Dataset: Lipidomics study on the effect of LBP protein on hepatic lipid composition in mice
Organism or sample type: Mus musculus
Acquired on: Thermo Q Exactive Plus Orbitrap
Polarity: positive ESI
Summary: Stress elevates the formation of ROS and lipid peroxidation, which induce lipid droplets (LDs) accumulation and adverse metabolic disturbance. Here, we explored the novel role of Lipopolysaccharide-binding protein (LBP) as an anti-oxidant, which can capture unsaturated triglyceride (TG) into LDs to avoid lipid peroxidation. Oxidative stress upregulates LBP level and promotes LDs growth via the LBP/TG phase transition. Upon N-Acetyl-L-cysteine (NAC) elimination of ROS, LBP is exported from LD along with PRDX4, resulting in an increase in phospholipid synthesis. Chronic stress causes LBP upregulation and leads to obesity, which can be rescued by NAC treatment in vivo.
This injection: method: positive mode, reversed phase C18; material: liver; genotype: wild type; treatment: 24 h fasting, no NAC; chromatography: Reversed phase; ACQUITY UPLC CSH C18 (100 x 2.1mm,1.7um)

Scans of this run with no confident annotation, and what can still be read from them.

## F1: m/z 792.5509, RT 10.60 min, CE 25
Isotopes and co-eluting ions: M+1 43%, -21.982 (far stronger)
strong (>30%): 651.532 [C41H72NaO4+]
medium (5-30%): 120.966 164.008 [C2H8NNaO4P+] 184.073 629.549 749.507 [C41H75NaO8P+ loss of C2H5N] 792.549 [C43H80NNaO8P+ (precursor)]
weak (<5%): 79.055 81.070 83.086 85.102 91.055 93.070 95.086 [C7H11+] 97.101 105.070 109.101 117.070 119.086 131.085 133.101 341.305
Best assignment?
Ion formula probably C43H80NNaO8P+.

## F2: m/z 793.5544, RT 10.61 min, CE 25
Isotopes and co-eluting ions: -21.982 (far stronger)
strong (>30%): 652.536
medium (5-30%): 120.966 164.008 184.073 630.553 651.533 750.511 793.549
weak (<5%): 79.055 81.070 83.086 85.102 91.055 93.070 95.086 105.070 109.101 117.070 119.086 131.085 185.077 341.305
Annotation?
The ion is C45H79NO8P+. What was isolated is the M+1 isotope of that ion.

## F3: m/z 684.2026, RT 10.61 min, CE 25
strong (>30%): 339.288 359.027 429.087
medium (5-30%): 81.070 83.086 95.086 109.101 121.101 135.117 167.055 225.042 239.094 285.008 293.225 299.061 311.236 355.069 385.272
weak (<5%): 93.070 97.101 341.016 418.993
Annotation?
Likely siloxane background ion. A better scan would help confirm this. The spectrum may be mixed.

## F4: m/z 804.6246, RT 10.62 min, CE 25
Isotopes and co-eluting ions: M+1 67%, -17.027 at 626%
strong (>30%): 184.073 [C5H15NO4P+]
medium (5-30%): 86.097 [C5H12N+] 621.484
weak (<5%): 125.000 146.981 164.008 185.076 186.077 227.127 389.303 507.367 599.501 663.531 745.476
Which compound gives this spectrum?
A weak lead: PC O-40:5, C48H88NO7P, [M+H-H2O]+. Another ion of the same compound would help confirm this.

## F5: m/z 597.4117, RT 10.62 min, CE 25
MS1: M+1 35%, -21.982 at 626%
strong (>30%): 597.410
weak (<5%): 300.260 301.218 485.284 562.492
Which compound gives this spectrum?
The ion is C35H58NaO6+. Another ion of the same compound would help confirm this.

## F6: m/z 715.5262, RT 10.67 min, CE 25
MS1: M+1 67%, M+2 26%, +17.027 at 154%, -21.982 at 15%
strong (>30%): 715.525 [C45H72NaO5+ (precursor)]
weak (<5%): 178.872 178.892 351.228 [C22H32NaO2+] 365.305 [C23H41O3+] 385.272 [C23H38NaO3+] 387.284 407.255 [C25H36NaO3+]
What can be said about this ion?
Ion formula probably C45H72NaO5+.

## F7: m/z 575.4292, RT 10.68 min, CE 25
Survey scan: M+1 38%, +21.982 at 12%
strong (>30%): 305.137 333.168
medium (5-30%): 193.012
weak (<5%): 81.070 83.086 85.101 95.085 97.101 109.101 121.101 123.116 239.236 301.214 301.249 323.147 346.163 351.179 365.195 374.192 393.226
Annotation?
Ion formula probably C35H59O6+. This spectrum alone may not be enough to confirm it.

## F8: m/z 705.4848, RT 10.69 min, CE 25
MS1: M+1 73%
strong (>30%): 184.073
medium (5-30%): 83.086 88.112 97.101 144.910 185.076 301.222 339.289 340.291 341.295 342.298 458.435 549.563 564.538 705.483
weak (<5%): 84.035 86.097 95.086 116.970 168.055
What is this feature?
Low-mass fragments fit 97.101 C7H13+, 88.112 C5H14N+, 83.086 C6H11+. No confident formula. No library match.

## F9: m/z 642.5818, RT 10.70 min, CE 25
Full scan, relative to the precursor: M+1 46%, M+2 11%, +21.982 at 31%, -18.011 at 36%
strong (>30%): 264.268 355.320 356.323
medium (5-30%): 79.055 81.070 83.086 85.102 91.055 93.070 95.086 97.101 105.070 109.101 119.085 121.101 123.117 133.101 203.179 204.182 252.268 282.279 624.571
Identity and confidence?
Low-mass fragments fit 133.101 C10H13+, 123.117 C9H15+, 121.101 C9H13+, 119.085 C9H11+, 109.101 C8H13+, 105.070 C8H9+, 97.101 C7H13+, 95.086 C7H11+, 93.070 C7H9+, 91.055 C7H7+, 85.102 C6H13+, 83.086 C6H11+, 81.070 C6H9+, 79.055 C6H7+. Often a marker: 91.055 (benzyl or tropylium); isomers are possible. No confident formula. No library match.

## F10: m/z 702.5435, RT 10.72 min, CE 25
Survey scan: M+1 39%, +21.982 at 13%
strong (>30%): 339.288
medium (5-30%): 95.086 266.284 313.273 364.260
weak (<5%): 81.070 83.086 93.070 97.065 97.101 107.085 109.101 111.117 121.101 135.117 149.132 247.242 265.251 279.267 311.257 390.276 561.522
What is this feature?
The ion is C39H77NO7P+.

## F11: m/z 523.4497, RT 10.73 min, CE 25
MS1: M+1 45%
strong (>30%): 267.210 [C20H27+]
medium (5-30%): 81.070 [C6H9+] 83.086 [C6H11+] 85.102 [C6H13+] 95.086 [C7H11+] 97.101 [C7H13+] 109.101 [C8H13+] 111.117 [C8H15+] 121.101 [C9H13+] 123.117 [C9H15+] 135.117 [C10H15+] 149.132 [C11H17+] 163.147 185.132 [C14H17+] 197.132 [C15H17+] 211.147 [C16H19+] 219.210 [C16H27+] 237.221 [C16H29O+]
weak (<5%): 139.111 [C9H15O+] 153.127 [C10H17O+] 167.143 [C11H19O+] 255.231 [C16H31O2+]
What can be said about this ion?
The ion is C36H59O2+. A better scan would help confirm this.

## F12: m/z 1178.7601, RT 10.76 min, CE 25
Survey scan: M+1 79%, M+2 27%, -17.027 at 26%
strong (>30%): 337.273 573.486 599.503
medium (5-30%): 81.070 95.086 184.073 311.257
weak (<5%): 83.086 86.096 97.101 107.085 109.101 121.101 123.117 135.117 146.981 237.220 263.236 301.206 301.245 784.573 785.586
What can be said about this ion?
Low-mass fragments fit 95.086 C7H11+, 81.070 C6H9+. No confident formula. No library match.

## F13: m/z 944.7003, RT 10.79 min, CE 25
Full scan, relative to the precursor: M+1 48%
strong (>30%): 264.268 [C18H34N+] 602.586 [C40H76NO2+]
medium (5-30%): 252.268 282.278 [C18H36NO+] 584.575 926.690 [C52H96NO12+ loss of H2O]
weak (<5%): 81.070 338.339 572.576 586.594 599.505 764.635
What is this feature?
A weak lead: Hex2Cer 40:2;O2, C52H97NO13, [M+H]+.

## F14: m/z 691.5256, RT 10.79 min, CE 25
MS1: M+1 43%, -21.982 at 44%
strong (>30%): 691.525 [C43H72NaO5+ (precursor)]
weak (<5%): 172.873 172.891 337.273 355.260 [C22H36NaO2+] 359.255 389.304 [C23H42NaO3+] 411.286 [C25H40NaO3+]
What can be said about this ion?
Ion formula probably C43H72NaO5+.

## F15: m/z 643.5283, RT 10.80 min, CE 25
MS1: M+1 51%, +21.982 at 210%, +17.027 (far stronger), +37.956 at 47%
strong (>30%): 287.236 313.273 [C19H37O3+] 339.288 643.528 [C41H71O5+ (precursor)]
medium (5-30%): 81.070 [C6H9+] 95.086 [C7H11+] 109.101 [C8H13+] 121.101 [C9H13+] 133.101 [C10H13+] 173.132 [C13H17+] 175.148 [C13H19+] 189.163 [C14H21+] 201.163 [C15H21+] 203.179 [C15H23+] 215.179 [C16H23+] 259.241 269.225 295.241 313.250 361.273 387.288 625.518 [C41H69O4+ loss of H2O]
What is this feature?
The ion is C41H71O5+.

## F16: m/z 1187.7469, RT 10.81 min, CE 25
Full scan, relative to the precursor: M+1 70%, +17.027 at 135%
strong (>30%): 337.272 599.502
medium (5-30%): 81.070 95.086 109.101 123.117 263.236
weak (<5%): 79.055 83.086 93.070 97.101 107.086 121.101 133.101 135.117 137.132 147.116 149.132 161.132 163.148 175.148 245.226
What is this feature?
Ion formula probably C63H113O16P2+.

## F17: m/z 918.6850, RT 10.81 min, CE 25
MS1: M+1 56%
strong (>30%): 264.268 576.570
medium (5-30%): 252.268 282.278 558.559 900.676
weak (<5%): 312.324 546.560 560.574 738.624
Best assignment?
The ion is C50H96NO13+.

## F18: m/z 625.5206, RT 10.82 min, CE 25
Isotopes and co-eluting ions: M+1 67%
strong (>30%): 339.288 625.517 [C41H69O4+ (precursor)]
medium (5-30%): 79.055 [C6H7+] 81.070 [C6H9+] 83.086 [C6H11+] 91.054 [C7H7+] 93.070 [C7H9+] 95.086 [C7H11+] 97.101 [C7H13+] 105.070 [C8H9+] 107.086 [C8H11+] 109.101 [C8H13+] 119.085 [C9H11+] 121.101 [C9H13+] 123.117 [C9H15+] 131.085 [C10H11+] 133.101 [C10H13+] 135.117 [C10H15+] 145.101 [C11H13+] 203.179 [C15H23+] 269.225 313.272
Which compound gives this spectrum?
The ion is C41H69O4+.

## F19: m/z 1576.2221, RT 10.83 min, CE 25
strong (>30%): 184.073 [C5H15NO4P+]
medium (5-30%): 788.614 1576.222 [C88H173N2O16P2+ (precursor)]
weak (<5%): 86.097 104.107 125.000 198.088 802.629
What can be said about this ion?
Likely the lipid PC 36:1 (C44H86NO8P, [2M+H]+). Another ion of the same compound would help confirm this.

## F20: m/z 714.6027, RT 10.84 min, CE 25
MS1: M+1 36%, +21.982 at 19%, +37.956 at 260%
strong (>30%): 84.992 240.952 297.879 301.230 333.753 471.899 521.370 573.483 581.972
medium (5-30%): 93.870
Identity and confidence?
Ion formula probably C45H80NO5+. A better scan would help confirm this. Much of the strong signal is not assigned to this ion.

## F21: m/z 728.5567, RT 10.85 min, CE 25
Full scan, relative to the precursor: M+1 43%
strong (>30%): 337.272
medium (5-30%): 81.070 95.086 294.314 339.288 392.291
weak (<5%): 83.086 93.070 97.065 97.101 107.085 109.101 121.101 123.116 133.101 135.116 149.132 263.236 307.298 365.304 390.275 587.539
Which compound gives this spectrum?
The ion is C41H79NO7P+.

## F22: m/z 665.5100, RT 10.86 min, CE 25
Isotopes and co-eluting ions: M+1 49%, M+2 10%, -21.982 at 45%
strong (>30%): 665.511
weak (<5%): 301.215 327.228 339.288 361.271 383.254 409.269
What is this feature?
The ion is C41H70NaO5+. Another ion of the same compound would help confirm this.
